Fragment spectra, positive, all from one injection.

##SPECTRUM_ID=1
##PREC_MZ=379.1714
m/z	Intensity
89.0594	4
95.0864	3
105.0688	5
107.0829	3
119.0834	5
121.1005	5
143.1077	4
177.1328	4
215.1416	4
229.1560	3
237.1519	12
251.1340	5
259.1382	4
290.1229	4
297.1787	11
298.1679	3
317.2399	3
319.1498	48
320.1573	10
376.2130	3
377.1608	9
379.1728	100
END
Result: C18H28NaO7+; most likely C18H28O7 as [M+Na]+. No structure assigned. A better scan would help confirm this. RT = 3.1 min.
Peak formulas, by exact mass: 89.0594 C4H9O2+; 105.0688 C8H9+; 121.1005 C9H13+; 215.1416 C15H19O+ loss of C3H9NaO6; 229.1560 C14H22NaO+ loss of C4H6O6; 319.1498 C16H24NaO5+ loss of C2H4O2; 320.1573 C16H25NaO5+•; 379.1728 C18H28NaO7+ precursor

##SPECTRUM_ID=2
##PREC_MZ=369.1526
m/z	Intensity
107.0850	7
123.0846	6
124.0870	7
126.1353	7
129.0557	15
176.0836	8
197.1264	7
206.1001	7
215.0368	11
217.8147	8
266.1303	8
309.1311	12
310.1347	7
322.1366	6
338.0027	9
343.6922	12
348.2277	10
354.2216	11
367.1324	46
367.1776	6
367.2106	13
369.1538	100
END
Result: Precursor loses C2H4O2 to 309.1311. Small ions: 107.0850 C8H11+. No confident formula. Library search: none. RT = 2.9 min

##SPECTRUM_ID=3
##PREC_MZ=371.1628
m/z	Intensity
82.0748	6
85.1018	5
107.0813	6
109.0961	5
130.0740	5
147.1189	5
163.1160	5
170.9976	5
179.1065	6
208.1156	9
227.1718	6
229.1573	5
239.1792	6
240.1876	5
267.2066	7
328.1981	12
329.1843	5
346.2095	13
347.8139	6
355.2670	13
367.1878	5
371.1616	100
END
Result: Small ions: 107.0813 C3H11N2O2+, 85.1018 C6H13+. No confident formula. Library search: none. RT = 3.7 min

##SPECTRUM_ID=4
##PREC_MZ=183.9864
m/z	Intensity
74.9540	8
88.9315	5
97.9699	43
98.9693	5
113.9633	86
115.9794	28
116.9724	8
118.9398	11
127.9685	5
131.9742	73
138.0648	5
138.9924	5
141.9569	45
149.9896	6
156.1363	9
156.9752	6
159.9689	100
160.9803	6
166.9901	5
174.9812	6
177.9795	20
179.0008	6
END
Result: Likely inorganic or metal-containing ion. RT = 0.6 min

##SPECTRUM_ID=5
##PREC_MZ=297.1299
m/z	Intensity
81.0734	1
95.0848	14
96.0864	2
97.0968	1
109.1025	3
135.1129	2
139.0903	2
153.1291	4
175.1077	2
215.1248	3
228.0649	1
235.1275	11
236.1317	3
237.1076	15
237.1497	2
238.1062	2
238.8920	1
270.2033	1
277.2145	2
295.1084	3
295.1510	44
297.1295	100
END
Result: Composition C13H22NaO6+; not identified further. A better scan would help confirm this. RT = 3.0 min

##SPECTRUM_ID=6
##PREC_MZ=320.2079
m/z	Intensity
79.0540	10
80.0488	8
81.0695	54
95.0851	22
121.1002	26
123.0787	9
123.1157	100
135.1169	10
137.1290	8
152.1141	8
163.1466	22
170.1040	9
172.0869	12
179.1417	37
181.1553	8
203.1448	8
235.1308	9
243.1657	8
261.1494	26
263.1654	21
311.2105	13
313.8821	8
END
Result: Small ions: 135.1169 C10H15+, 123.1157 C9H15+, 121.1002 C9H13+, 95.0851 C7H11+, 81.0695 C6H9+, 80.0488 C5H6N+, 79.0540 C6H7+. No confident formula. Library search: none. RT = 3.4 min

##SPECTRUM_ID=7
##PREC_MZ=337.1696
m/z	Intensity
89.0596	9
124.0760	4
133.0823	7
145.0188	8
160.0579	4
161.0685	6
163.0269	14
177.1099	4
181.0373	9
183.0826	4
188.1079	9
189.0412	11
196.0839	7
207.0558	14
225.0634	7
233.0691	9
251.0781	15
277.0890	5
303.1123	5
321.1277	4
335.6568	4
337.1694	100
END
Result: Small ions: 124.0760 C7H10NO+, 89.0596 C4H9O2+. No confident formula. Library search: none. RT = 2.4 min

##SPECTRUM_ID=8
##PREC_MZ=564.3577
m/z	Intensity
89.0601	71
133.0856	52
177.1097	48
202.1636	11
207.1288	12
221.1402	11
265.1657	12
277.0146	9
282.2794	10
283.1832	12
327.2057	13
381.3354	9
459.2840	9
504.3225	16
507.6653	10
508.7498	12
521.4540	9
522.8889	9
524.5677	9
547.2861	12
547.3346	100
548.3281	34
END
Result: Composition C24H54NO13+; not identified further. RT = 1.6 min

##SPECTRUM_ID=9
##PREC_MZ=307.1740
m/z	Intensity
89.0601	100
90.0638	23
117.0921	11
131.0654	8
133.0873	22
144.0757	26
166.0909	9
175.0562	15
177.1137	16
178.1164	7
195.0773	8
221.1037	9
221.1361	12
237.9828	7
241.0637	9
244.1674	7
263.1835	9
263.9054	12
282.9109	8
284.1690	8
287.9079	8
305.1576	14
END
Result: Small ions: 144.0757 C5H10N3O2+, 89.0601 C4H9O2+. No confident formula. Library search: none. RT = 2.3 min

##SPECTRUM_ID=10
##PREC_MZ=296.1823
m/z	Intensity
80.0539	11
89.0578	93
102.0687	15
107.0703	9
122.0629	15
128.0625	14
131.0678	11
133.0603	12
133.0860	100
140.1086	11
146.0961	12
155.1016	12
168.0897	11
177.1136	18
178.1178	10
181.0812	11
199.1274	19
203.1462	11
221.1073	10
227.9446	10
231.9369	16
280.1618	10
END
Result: Small ions: 133.0860 C6H13O3+, 107.0703 C4H11O3+. No confident formula. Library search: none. RT = 2.2 min

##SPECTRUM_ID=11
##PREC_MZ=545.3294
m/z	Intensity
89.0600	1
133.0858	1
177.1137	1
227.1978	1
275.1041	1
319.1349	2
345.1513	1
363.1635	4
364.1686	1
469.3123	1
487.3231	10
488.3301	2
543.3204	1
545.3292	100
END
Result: Tentatively CCCCCCCCCCCC(=O)OCCOCCOCCOCCOCCOCCOCC(=O)O or a related isomer (C26H50O10, [M+Na]+). RT = 4.5 min.
Candidates for C26H50O10 [M+Na]+, with the chance of each: CCCCCCCCCCCC(=O)OCCOCCOCCOCCOCCOCCOCC(=O)O, p=63%; something else, p=37%
Peak formulas, by exact mass: 89.0600 C4H9O2+; 133.0858 C6H13O3+; 319.1349 C12H24NaO8+; 345.1513 C14H26NaO8+; 545.3292 C26H50NaO10+ precursor

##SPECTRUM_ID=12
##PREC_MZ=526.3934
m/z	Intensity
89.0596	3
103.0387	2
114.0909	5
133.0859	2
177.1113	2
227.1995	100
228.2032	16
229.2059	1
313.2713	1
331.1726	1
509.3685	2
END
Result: Likely CCCCCCCCCCCC(=O)OCCOCCOCCOCCOCCOCCOCCO or a close isomer (C26H52O9, [M+NH4]+). Class: Fatty Acyls. RT = 4.5 min.
Candidates for C26H52O9 [M+NH4]+, with the chance of each: CCCCCCCCCCCC(=O)OCCOCCOCCOCCOCCOCCOCCO, p=73%; something else, p=27%
Peak formulas, by exact mass: 227.1995 C14H27O2+

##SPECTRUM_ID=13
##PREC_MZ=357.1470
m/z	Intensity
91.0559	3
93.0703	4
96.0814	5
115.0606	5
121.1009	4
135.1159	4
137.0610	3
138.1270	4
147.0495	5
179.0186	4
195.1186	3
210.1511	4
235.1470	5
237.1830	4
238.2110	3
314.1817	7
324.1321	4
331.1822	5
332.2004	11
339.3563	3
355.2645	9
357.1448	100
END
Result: Small ions: 138.1270 C9H16N+, 135.1159 C10H15+, 121.1009 C9H13+, 96.0814 C6H10N+, 93.0703 C7H9+. No confident formula. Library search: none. RT = 3.6 min

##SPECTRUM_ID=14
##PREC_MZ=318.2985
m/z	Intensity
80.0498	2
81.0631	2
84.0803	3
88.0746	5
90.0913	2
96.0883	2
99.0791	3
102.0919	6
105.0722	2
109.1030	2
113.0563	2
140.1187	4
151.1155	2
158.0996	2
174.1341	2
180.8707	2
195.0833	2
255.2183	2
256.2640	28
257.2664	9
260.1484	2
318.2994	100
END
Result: Small ions: 174.1341 C6H16N5O+, 102.0919 C5H12NO+, 90.0913 C4H12NO+, 88.0746 C4H10NO+, 84.0803 C5H10N+, 80.0498 C5H6N+. No confident formula. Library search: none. RT = 3.7 min

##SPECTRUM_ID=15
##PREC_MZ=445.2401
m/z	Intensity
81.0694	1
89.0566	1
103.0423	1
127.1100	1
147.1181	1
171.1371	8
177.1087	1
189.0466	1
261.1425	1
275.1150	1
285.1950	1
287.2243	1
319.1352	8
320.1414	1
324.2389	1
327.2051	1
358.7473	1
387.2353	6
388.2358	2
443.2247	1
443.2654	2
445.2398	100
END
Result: Ion formula probably C20H38NaO9+. RT = 3.4 min.
Peak formulas, by exact mass: 81.0694 C6H9+; 171.1371 C10H19O2+; 319.1352 C12H24NaO8+ loss of C8H14O; 445.2398 C20H38NaO9+ precursor

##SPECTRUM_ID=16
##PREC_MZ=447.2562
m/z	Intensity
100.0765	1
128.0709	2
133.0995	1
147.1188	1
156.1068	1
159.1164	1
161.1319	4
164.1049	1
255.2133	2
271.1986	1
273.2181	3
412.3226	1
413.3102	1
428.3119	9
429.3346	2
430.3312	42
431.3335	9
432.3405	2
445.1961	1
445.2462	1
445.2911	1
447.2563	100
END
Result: Small ions: 161.1319 C12H17+, 128.0709 C6H10NO2+. No confident formula. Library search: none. RT = 2.9 min

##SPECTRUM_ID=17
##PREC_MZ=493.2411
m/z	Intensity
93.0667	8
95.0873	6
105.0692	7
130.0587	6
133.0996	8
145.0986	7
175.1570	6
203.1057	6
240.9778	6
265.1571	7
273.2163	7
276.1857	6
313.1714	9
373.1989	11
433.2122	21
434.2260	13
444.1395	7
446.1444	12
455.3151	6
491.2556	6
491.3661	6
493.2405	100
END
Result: Small ions: 105.0692 C8H9+. No confident formula. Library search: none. RT = 3.5 min

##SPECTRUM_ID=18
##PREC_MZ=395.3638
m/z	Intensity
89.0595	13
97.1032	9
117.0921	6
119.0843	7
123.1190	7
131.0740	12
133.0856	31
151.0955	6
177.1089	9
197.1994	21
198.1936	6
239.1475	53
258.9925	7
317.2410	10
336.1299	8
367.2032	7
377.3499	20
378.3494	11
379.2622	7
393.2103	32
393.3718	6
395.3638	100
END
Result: Small ions: 89.0595 C4H9O2+. No confident formula. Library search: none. RT = 4.1 min

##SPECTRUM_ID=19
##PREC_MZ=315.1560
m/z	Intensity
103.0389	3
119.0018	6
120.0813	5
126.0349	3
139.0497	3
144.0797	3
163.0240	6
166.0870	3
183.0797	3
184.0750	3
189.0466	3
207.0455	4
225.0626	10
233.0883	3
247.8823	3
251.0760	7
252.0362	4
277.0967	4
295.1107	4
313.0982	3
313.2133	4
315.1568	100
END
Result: Small ions: 144.0797 C10H10N+, 139.0497 C6H7N2O2+, 120.0813 C8H10N+, 103.0389 C4H7O3+. No confident formula. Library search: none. RT = 2.3 min

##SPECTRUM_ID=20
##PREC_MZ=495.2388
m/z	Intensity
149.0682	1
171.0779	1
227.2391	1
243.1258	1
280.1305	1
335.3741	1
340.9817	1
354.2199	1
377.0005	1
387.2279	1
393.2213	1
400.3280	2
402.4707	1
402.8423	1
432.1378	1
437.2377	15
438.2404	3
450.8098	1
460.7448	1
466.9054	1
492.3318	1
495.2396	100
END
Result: Ion formula probably C20H40NaO12+. A better scan would help confirm this. RT = 0.9 min.
Peak formulas, by exact mass: 437.2377 C20H37O10+ loss of H3NaO2; 495.2396 C20H40NaO12+ precursor

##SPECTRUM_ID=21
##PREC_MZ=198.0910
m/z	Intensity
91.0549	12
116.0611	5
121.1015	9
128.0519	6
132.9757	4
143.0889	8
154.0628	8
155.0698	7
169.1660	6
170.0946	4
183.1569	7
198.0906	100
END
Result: Ion formula probably C13H12NO+. A better scan would help confirm this. RT = 3.5 min

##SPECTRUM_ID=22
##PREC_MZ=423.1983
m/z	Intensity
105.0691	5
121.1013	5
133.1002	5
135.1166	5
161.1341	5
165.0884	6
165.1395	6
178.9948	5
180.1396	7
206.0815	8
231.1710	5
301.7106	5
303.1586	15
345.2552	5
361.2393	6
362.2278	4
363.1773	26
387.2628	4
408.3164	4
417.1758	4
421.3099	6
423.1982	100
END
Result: Ion formula probably C20H32NaO8+. RT = 3.6 min

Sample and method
Species: Homo sapiens
Acquired on: maXis
Preparation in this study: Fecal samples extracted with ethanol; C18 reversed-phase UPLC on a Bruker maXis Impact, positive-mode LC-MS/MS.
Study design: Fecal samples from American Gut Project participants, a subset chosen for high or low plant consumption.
Extract: ethanol
Material: feces
Method: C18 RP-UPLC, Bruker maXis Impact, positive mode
Study: AGP high/low plant consumption subset
Tags: fecal, human
